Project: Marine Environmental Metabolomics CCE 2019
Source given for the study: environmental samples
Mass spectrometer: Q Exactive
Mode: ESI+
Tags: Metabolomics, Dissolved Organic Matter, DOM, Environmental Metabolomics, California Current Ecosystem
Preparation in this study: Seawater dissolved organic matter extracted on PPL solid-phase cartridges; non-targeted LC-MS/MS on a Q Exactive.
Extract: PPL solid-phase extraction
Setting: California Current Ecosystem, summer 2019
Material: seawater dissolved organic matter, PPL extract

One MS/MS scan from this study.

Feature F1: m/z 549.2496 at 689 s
- very strong (70-100%): 549.2500 [precursor]
- medium (10-30%): 465.2283 476.2210 [C30H28N4O2+•] 493.2215 503.2442 [C32H31N4O2+ (loss of CH2O2)] 521.2548 [C32H33N4O3+ (loss of CO)]
- weak (0-10%): 235.7968 421.2382 436.2261 [C28H28N4O+•] 437.2349 [C28H29N4O+] 448.2234 461.1991 [C29H25N4O2+ (loss of C4H8O2)] 477.2655 [C31H33N4O+ (loss of C2O3)] 488.2234 490.2336 492.2158 504.2507 505.2620 [C32H33N4O2+ (loss of CO2)]
Assignment: C33H33N4O4+; most likely C33H32N4O4 as [M+H]+. No structure assigned. Likely class: Tetrapyrroles and derivatives. This scan alone may not settle the call.
Ranked candidates for C33H32N4O4 [M+H]+: C=Cc1c(C)c2cc3nc4c5c6nc(cc7[nH]c(cc1[nH]2)c(C)c7CC)C(C)=C6C(=O)OC5(O)C(=O)CCC4C3C, p=29% | C=CC1=C(C)c2cc3[nH]c(c4c5[nH]c(cc6nc(cc1n2)C(C)=C6CC)c(C)c5C(=O)OC4=O)C(CCC=O)C3C (in silico), p=3% | other, p=68%
